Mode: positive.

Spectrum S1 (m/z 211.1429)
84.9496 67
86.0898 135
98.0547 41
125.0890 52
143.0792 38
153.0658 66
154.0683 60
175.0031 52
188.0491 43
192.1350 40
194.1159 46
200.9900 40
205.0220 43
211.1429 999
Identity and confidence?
Composition C11H19N2O2+; not identified further. A better scan would help confirm this. It comes off at 234 s.

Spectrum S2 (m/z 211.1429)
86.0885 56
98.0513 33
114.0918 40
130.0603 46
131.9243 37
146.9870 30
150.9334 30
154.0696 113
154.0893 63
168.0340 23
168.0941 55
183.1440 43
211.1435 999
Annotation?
Composition C11H19N2O2+; not identified further. A better scan would help confirm this. It comes off at 259 s.

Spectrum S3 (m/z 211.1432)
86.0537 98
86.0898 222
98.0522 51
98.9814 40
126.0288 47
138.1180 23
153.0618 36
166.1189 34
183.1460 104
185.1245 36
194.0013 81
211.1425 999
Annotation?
Tentative composition C11H19N2O2+. It comes off at 252 s.

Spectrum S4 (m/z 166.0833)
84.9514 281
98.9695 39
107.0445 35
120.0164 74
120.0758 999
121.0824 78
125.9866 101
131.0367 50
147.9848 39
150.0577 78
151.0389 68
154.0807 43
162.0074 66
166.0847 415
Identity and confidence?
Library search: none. Formula candidates: C4H12N3O4+ 0.12. It comes off at 255 s.

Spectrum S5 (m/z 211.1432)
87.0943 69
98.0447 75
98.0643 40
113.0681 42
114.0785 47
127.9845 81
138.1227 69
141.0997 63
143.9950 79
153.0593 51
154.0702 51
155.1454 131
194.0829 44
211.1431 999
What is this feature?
Tentative composition C11H19N2O2+. A better scan would help confirm this. It comes off at 261 s.

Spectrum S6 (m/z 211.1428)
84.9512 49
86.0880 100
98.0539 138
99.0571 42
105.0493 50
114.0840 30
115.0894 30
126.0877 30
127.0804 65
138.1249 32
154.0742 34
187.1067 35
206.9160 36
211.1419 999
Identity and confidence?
Composition C11H19N2O2+; not identified further. A better scan would help confirm this. It comes off at 262 s.

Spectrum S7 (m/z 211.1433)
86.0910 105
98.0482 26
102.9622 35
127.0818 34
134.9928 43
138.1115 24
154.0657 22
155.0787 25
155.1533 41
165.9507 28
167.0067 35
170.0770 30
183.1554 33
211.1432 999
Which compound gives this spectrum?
Composition C11H19N2O2+; not identified further. A better scan would help confirm this. It comes off at 249 s.

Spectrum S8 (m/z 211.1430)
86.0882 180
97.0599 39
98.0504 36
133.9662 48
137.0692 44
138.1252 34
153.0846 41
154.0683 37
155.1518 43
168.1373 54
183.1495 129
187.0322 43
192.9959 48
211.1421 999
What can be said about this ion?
Tentative composition C11H19N2O2+. A better scan would help confirm this. It comes off at 225 s.

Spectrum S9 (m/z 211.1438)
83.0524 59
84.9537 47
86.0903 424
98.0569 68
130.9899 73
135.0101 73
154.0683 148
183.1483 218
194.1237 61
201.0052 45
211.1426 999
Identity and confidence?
Ion C11H19N2O2+, likely [M+H]+ of C11H18N2O2; structure open. It comes off at 237 s.

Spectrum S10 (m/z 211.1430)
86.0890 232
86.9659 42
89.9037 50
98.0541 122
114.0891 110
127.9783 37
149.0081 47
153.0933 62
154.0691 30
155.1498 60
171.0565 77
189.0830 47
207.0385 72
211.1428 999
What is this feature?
Tentative composition C11H19N2O2+. It comes off at 248 s.

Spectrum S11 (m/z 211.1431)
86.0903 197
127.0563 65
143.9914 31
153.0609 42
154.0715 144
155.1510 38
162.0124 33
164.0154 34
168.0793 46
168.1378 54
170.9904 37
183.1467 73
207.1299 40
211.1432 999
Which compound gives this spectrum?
Composition C11H19N2O2+; not identified further. A better scan would help confirm this. It comes off at 251 s.

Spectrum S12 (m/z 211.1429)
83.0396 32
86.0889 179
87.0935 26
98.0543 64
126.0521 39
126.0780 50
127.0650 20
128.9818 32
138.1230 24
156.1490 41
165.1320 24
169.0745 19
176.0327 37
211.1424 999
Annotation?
Composition C11H19N2O2+; not identified further. A better scan would help confirm this. It comes off at 262 s.

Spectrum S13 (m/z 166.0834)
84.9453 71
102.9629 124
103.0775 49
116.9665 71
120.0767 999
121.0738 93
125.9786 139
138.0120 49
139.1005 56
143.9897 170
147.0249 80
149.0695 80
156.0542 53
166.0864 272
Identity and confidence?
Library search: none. Formula candidates: C4H12N3O4+ 0.10. Losses from the precursor: CH2O2 to 120.0767. It comes off at 224 s.

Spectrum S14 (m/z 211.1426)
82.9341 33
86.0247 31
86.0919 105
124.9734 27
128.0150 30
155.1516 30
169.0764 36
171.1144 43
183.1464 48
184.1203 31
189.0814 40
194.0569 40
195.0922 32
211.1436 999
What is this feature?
Composition C11H19N2O2+; not identified further. A better scan would help confirm this. It comes off at 259 s.

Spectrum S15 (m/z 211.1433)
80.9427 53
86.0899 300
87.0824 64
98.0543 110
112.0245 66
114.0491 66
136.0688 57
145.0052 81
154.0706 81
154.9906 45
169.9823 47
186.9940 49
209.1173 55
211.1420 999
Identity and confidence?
Composition C11H19N2O2+; not identified further. A better scan would help confirm this. It comes off at 254 s.

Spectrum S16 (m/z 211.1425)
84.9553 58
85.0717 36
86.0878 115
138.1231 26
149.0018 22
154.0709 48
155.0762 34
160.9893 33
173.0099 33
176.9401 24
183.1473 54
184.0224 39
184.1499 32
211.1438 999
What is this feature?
Tentative composition C11H19N2O2+. A better scan would help confirm this. It comes off at 231 s.

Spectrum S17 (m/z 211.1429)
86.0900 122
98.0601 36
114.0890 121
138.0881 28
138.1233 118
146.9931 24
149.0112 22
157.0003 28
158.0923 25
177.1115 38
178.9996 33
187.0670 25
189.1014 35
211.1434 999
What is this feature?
Tentative composition C11H19N2O2+. It comes off at 226 s.

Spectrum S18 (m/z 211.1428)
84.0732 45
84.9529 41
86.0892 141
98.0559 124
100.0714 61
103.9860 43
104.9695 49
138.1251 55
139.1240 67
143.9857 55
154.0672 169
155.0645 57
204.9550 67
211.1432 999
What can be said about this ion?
Tentative composition C11H19N2O2+. A better scan would help confirm this. It comes off at 235 s.

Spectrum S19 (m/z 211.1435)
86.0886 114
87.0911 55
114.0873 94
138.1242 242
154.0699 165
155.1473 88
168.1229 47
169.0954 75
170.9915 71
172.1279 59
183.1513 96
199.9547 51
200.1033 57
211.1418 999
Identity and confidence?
Tentative composition C11H19N2O2+. It comes off at 240 s.

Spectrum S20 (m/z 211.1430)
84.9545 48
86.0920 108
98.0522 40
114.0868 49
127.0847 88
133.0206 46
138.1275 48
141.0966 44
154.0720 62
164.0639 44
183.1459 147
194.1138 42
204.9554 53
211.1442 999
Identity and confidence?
Tentative composition C11H19N2O2+. It comes off at 236 s.

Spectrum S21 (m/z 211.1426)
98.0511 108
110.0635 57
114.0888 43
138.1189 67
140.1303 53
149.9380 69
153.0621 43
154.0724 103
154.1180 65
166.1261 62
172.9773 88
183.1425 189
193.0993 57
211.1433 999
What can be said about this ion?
Composition C11H19N2O2+; not identified further. A better scan would help confirm this. It comes off at 241 s.

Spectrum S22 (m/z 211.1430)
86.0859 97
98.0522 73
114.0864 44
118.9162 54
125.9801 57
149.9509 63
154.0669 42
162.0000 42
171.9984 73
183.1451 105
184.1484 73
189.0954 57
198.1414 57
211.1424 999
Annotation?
Composition C11H19N2O2+; not identified further. A better scan would help confirm this. It comes off at 256 s.

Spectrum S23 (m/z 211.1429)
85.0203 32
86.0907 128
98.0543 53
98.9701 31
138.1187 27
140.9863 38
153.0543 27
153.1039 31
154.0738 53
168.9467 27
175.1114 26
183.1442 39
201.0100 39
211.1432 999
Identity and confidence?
Composition C11H19N2O2+; not identified further. A better scan would help confirm this. It comes off at 257 s.

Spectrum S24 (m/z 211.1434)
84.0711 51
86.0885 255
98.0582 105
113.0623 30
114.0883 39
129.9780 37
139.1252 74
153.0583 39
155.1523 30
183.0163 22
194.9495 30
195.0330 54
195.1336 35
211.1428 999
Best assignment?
Tentative composition C11H19N2O2+. A better scan would help confirm this. It comes off at 224 s.

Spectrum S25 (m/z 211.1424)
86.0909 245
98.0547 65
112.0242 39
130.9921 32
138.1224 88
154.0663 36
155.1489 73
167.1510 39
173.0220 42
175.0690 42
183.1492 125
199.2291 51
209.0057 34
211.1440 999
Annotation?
Composition C11H19N2O2+; not identified further. A better scan would help confirm this. It comes off at 255 s.

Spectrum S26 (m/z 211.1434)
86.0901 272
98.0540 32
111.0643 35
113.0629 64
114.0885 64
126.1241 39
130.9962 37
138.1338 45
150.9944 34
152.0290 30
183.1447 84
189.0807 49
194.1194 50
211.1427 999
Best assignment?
Ion C11H19N2O2+, likely [M+H]+ of C11H18N2O2; structure open. It comes off at 256 s.

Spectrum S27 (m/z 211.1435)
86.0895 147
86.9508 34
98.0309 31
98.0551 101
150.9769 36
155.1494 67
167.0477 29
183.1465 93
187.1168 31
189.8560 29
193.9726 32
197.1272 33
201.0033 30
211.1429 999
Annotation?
Tentative composition C11H19N2O2+. It comes off at 252 s.

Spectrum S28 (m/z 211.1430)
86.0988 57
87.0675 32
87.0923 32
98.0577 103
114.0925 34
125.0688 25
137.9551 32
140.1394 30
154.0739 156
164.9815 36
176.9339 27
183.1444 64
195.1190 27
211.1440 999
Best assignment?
Likely Cyclo(proline-leucine), CC(C)CC1NC(=O)C2CCCN2C1=O or a close isomer (C11H18N2O2, [M+H]+). It comes off at 252 s.

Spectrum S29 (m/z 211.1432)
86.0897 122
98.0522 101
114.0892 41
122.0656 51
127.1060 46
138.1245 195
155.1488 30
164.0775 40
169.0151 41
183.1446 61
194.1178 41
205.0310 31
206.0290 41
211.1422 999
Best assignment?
Tentative composition C11H19N2O2+. It comes off at 226 s.

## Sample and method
Organism listed for the study: Homo sapiens
MS platform: maXis
Sample metadata: material: culture supernatant; extract: SPE, 100% methanol elution; setting: aerobic; strain: Staphylococcus epidermidis NIHLM015; medium: tryptic soy broth; method: C18 reverse phase, positive ESI, maXis Impact HD
Project: HMP cultures full set
Keywords: bacteria, cultures, gut
